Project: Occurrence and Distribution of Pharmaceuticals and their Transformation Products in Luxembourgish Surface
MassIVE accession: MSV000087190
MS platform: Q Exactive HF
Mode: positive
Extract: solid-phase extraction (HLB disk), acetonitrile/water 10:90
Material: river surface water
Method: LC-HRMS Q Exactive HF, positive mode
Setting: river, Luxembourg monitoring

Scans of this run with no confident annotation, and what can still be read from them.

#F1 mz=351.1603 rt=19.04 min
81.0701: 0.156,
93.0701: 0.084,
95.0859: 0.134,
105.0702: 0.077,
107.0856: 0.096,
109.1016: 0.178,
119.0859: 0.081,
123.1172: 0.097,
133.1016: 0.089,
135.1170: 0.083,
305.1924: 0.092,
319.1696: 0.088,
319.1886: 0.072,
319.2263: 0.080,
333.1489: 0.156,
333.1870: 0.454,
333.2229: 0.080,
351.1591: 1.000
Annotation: Low-mass fragments fit 135.1170 C10H15+, 133.1016 C10H13+, 123.1172 C9H15+, 119.0859 C9H11+, 109.1016 C8H13+, 107.0856 C8H11+, 105.0702 C8H9+, 95.0859 C7H11+, 93.0701 C7H9+, 81.0701 C6H9+. No confident formula. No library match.

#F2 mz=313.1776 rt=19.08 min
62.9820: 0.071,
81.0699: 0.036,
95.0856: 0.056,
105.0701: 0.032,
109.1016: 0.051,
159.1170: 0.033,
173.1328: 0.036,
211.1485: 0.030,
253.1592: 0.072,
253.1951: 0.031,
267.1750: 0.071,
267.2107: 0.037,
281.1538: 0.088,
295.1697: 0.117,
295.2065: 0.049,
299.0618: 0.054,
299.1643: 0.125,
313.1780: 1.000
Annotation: The ion is C18H26NaO3+. This ion alone may not settle the call.
Peak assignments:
m/z 81.0699 C6H9+
m/z 95.0856 C7H11+
m/z 105.0701 C8H9+
m/z 109.1016 C8H13+
m/z 159.1170 C12H15+
m/z 173.1328 C13H17+
m/z 211.1485 C16H19+
m/z 253.1592 C18H21O+ (loss of H5NaO2)
m/z 313.1780 precursor

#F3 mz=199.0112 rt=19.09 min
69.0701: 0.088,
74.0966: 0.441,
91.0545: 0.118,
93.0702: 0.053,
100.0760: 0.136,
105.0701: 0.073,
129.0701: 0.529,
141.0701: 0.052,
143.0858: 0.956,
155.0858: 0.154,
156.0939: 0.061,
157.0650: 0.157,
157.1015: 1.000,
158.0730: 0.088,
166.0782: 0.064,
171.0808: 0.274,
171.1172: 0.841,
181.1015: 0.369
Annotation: Probably not a sample metabolite as such: nickel adduct ion, NiC4H13O5+. This scan alone may not settle the call.

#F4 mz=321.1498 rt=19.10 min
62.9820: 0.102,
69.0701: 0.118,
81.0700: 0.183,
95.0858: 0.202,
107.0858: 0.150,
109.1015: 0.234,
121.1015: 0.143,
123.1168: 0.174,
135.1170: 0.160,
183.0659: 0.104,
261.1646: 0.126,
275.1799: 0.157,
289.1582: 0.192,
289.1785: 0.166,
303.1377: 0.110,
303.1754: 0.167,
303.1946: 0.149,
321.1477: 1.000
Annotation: Best ion formula, uncertain: C21H21O3+.
Peak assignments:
m/z 69.0701 C5H9+
m/z 81.0700 C6H9+
m/z 95.0858 C7H11+
m/z 107.0858 C8H11+
m/z 109.1015 C8H13+
m/z 121.1015 C9H13+
m/z 123.1168 C9H15+
m/z 135.1170 C10H15+
m/z 303.1377 C21H19O2+ (loss of H2O)
m/z 321.1477 precursor

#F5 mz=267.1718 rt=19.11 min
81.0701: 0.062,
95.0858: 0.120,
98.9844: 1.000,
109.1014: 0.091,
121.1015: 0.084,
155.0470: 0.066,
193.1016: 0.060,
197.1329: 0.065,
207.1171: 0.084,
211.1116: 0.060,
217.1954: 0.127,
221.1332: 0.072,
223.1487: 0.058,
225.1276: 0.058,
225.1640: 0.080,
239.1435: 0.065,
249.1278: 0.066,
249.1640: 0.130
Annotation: Formula candidates: C12H28O4P+, score 0.64. The first would be C12H27O4P as [M+H]+. Assuming C12H28O4P+: fragment formulas: 155.0470 C4H12O4P+, 121.1015 C9H13+, 109.1014 C8H13+, 98.9844 H4O4P+, 95.0858 C7H11+, 81.0701 C6H9+. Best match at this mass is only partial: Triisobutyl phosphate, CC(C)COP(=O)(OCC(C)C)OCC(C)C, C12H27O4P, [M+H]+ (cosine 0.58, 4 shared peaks).

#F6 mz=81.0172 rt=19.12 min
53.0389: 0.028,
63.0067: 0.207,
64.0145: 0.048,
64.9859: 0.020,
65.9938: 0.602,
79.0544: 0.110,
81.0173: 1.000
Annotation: Neutral losses: H2O to 63.0067. No confident formula. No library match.

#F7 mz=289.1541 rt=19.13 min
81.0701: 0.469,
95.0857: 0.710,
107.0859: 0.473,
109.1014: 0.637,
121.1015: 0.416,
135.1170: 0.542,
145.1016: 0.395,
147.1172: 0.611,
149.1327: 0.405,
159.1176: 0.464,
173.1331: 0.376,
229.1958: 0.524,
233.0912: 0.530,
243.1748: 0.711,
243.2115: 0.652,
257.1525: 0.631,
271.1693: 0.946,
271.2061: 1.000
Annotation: Neutral losses: C4H8 to 233.0912. Low-mass fragments fit 173.1331 C13H17+, 159.1176 C12H15+, 149.1327 C11H17+, 147.1172 C11H15+, 145.1016 C11H13+, 135.1170 C10H15+, 121.1015 C9H13+, 109.1014 C8H13+, 107.0859 C8H11+, 95.0857 C7H11+, 81.0701 C6H9+. No confident formula. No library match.

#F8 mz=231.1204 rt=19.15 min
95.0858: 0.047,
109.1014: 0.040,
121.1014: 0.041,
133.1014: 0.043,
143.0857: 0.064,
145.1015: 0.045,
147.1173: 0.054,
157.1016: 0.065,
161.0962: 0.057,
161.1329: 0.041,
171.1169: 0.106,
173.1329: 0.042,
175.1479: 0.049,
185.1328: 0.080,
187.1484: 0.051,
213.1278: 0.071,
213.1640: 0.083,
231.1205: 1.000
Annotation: Low-mass fragments fit 173.1329 C13H17+, 171.1169 C13H15+, 157.1016 C12H13+, 147.1173 C11H15+, 145.1015 C11H13+, 143.0857 C11H11+, 133.1014 C10H13+, 121.1014 C9H13+, 95.0858 C7H11+. No confident formula. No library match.

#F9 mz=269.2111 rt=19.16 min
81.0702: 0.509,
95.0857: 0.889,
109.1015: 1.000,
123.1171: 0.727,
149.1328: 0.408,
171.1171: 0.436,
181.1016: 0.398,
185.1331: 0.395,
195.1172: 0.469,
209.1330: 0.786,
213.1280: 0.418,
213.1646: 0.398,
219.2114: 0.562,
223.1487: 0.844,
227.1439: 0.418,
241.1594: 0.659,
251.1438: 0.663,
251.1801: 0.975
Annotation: Best ion formula, uncertain: C16H29O3+. This scan alone may not settle the call.

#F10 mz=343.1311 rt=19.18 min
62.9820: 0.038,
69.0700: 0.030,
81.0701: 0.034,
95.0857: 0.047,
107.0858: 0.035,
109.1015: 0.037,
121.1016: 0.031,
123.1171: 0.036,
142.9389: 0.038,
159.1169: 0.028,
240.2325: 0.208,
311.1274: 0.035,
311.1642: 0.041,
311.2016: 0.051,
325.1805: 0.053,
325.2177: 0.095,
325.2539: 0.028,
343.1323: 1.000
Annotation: Best ion formula, uncertain: C21H20NaO3+. This ion alone may not settle the call.

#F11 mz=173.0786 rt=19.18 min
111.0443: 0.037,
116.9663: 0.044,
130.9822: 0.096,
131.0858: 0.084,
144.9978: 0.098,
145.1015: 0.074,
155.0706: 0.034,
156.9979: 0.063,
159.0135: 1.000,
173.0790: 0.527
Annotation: Best ion formula, uncertain: C6H14NaO4+. This ion alone may not settle the call.

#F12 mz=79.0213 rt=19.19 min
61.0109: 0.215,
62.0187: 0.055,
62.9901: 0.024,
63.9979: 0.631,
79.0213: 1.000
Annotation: C2H6OS, seen as [M+H]+; assigned to Dimethyl sulfoxide, C[S+](C)[O-].
Peak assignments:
m/z 61.0109 C2H5S+ (loss of H2O)
m/z 79.0213 precursor
Possible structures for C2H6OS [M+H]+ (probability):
Dimethyl sulfoxide, C[S+](C)[O-]: 90%
something else: 10%

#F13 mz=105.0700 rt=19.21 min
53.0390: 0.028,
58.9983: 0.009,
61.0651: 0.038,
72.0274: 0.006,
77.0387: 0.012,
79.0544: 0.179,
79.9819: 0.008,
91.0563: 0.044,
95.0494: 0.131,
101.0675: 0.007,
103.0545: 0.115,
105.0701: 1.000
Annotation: The ion is C8H9+. Possibly formed in the source.

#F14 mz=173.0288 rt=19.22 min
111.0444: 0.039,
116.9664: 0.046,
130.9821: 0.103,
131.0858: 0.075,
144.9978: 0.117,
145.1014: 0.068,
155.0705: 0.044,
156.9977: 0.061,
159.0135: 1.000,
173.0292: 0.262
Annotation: Neutral losses: C2H4 to 144.9978, C3H6 to 130.9821. No confident formula. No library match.

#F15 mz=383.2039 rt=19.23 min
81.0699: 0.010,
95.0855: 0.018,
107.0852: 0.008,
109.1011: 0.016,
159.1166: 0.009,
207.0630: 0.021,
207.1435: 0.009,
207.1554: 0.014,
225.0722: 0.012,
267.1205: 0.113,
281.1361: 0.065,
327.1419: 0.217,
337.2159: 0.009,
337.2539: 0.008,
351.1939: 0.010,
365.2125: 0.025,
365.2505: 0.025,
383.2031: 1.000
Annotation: Likely Tributyl citrate, CCCCOC(=O)CC(O)(CC(=O)OCCCC)C(=O)OCCCC or a close isomer (C18H32O7, [M+Na]+).
Peak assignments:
m/z 81.0699 C6H9+
m/z 95.0855 C7H11+
m/z 109.1011 C8H13+
m/z 159.1166 C12H15+
m/z 207.0630 C9H12NaO4+
m/z 267.1205 C12H20NaO5+
m/z 281.1361 C13H22NaO5+
m/z 327.1419 C14H24NaO7+ (loss of C4H8)
m/z 383.2031 precursor
Possible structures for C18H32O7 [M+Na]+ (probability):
Tributyl citrate, CCCCOC(=O)CC(O)(CC(=O)OCCCC)C(=O)OCCCC: 49%
tris(2-methylpropyl) 2-hydroxypropane-1,2,3-tricarboxylate, CC(C)COC(=O)CC(O)(CC(=O)OCC(C)C)C(=O)OCC(C)C: 18%
CCCCOC(=O)CC(CCCC)(OCC(=O)O)C(=O)OCCCC: 4%
something else: 29%

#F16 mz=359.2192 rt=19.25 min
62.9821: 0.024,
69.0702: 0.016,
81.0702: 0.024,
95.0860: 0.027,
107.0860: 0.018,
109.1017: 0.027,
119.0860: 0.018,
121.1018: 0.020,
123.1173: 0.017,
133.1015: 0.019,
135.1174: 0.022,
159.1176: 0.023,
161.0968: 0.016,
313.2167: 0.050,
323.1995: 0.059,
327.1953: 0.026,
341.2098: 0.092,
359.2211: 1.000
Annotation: Likely formula C20H32O4 ([M+Na]+, ion C20H32NaO4+).
Peak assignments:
m/z 69.0702 C5H9+
m/z 81.0702 C6H9+
m/z 95.0860 C7H11+
m/z 107.0860 C8H11+
m/z 109.1017 C8H13+
m/z 119.0860 C9H11+
m/z 121.1018 C9H13+
m/z 123.1173 C9H15+
m/z 133.1015 C10H13+
m/z 135.1174 C10H15+
m/z 159.1176 C12H15+
m/z 161.0968 C11H13O+
m/z 341.2098 C20H30NaO3+ (loss of H2O)
m/z 359.2211 precursor
Possible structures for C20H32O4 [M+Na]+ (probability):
Prostaglandin A1, CCCCCC(O)C=CC1C=CC(=O)C1CCCCCCC(=O)O: 6%
CC1CCC2(C)C(CO)=CCCC2C1(C)CCC(=CC(=O)O)CO: 4%
something else: 90%

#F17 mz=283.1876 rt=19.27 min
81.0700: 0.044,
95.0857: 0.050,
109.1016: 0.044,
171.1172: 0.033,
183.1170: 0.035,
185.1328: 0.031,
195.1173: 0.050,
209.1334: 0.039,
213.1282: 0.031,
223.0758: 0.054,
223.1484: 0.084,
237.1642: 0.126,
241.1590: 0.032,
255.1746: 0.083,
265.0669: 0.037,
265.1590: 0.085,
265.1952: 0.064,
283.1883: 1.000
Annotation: Low-mass fragments fit 81.0700 C6H9+. No confident formula. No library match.

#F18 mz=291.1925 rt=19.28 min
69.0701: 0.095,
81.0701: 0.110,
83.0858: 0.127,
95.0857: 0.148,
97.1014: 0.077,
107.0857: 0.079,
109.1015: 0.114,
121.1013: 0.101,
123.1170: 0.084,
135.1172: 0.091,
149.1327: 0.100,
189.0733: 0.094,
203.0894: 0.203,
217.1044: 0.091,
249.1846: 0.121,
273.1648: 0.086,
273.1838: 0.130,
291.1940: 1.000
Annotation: Best ion formula, uncertain: C16H28NaO3+. This scan alone may not settle the call.
Peak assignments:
m/z 69.0701 C5H9+
m/z 81.0701 C6H9+
m/z 83.0858 C6H11+
m/z 95.0857 C7H11+
m/z 97.1014 C7H13+
m/z 107.0857 C8H11+
m/z 109.1015 C8H13+
m/z 121.1013 C9H13+
m/z 123.1170 C9H15+
m/z 135.1172 C10H15+
m/z 149.1327 C11H17+
m/z 249.1846 C16H25O2+ (loss of H3NaO)
m/z 273.1838 C16H26NaO2+ (loss of H2O)
m/z 291.1940 precursor

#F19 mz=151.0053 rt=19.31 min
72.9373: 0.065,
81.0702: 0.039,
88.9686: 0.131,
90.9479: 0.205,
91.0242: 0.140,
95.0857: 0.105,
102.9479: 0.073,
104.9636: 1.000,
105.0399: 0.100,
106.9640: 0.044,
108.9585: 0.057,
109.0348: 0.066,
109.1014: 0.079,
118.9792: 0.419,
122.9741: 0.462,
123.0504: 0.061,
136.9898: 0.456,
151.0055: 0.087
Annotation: Probably not a sample metabolite as such: iron adduct ion, FeC3H11O3+.

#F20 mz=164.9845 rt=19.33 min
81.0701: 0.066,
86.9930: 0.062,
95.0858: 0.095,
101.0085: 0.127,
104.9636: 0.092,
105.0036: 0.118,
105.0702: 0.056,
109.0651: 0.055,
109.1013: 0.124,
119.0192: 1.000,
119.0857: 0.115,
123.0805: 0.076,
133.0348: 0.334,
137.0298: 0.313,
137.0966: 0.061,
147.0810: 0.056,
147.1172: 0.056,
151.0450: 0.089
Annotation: No confident formula. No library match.

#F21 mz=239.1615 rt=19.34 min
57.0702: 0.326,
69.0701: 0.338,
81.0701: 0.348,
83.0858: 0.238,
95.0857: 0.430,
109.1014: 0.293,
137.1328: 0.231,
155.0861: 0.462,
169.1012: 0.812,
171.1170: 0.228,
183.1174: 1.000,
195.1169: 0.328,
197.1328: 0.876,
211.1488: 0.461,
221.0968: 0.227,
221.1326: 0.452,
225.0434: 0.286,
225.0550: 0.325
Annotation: Best ion formula, uncertain: C12H24NaO3+. This spectrum alone may not be enough to confirm it.

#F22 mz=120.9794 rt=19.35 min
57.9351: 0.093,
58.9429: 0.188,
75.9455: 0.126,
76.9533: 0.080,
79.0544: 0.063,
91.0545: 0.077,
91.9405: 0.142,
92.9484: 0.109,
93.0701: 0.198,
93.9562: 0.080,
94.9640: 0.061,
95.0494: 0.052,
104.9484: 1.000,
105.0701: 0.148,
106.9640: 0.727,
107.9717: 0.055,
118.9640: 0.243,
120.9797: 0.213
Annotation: Reads as inorganic or metal-containing ion.

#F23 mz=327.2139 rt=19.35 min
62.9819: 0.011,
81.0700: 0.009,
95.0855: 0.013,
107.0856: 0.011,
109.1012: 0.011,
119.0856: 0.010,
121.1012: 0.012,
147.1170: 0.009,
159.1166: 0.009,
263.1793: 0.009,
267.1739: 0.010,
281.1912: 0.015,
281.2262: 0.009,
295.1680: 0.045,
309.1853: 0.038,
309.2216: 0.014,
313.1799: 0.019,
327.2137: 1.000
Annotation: Low-mass fragments fit 159.1166 C12H15+, 147.1170 C11H15+, 121.1012 C9H13+, 119.0856 C9H11+, 109.1012 C8H13+, 107.0856 C8H11+, 95.0855 C7H11+, 81.0700 C6H9+. No confident formula. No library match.

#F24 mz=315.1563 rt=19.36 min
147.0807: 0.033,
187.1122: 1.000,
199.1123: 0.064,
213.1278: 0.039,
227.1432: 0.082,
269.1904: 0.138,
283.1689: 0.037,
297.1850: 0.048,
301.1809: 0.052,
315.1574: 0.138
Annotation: Likely formula C17H24O4 ([M+Na]+, ion C17H24NaO4+). This scan alone may not settle the call.
Peak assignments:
m/z 187.1122 C13H15O+
m/z 199.1123 C14H15O+
m/z 227.1432 C16H19O+ (loss of CH5NaO3)
m/z 315.1574 precursor

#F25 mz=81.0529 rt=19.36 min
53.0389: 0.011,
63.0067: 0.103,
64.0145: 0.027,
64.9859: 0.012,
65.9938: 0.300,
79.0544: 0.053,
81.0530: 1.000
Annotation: Best ion formula, uncertain: C5H6N+. The selected precursor is its M+1 isotope peak.
